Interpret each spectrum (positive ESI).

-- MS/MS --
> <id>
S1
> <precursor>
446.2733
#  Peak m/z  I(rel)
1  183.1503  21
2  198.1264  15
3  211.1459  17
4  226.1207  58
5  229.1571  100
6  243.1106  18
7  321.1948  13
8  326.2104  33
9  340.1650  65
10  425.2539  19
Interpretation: Formula: undetermined. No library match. It comes off at 222 s.

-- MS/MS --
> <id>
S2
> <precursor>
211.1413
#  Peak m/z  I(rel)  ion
1  88.0773  14  C4H10NO+ loss of C7H9NO
2  93.0433  14  C5H5N2+ loss of C6H14O2
3  98.0591  27  C5H8NO+ loss of C6H11NO
4  110.0721  100
5  110.0942  19
6  111.0725  20
7  138.1267  25  C9H16N+ loss of C2H3NO2
8  167.0576  14
9  183.1498  24  C10H19N2O+ loss of CO
10  211.1422  18  C11H19N2O2+ precursor
Interpretation: [M+H]+ of C11H18N2O2; a weak lead is Cyclo(proline-leucine), CC(C)CC1NC(=O)C2CCCN2C1=O or something close to it. This scan alone may not settle the call. It comes off at 259 s.
Candidates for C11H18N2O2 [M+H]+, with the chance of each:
  Cyclo(proline-leucine), CC(C)CC1NC(=O)C2CCCN2C1=O, p=40%
  other, p=60%

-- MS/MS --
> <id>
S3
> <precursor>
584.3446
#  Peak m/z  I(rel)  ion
1  120.0811  15  C8H10N+
2  126.0549  15  C6H8NO2+
3  167.1183  16  C9H15N2O+
4  197.1637  34
5  225.1595  29  C12H21N2O2+
6  231.1215  20
7  263.1390  91  C14H19N2O3+
8  264.1421  26
9  360.1920  100
10  361.1951  50
Interpretation: Likely formula C31H45N5O6 ([M+H]+, ion C31H46N5O6+). This scan alone may not settle the call. It comes off at 267 s.

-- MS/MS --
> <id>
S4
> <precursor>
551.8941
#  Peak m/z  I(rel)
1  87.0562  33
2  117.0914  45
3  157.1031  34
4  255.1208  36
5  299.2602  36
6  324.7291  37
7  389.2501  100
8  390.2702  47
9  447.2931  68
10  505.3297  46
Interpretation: Small ions: 87.0562 C3H7N2O+. Formula: undetermined. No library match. It comes off at 472 s.

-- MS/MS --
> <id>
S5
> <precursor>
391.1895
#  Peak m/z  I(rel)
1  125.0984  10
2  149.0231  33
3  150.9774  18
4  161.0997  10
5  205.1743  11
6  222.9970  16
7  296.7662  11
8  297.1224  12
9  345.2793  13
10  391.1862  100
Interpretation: Formula: undetermined. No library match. It comes off at 483 s.

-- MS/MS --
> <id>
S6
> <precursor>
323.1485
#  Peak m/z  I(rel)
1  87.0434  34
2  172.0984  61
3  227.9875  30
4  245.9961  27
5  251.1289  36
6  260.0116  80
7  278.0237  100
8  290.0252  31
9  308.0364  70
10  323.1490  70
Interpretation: Small ions: 87.0434 C4H7O2+. Formula: undetermined. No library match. It comes off at 693 s.

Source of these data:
Source given for the study: environmental samples
Mass spectrometer: maXis
Preparation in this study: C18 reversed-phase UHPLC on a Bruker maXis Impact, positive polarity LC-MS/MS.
Setting: cave
Material: bacterial isolate
Project: Cave Bacteria Metabolic Profiling
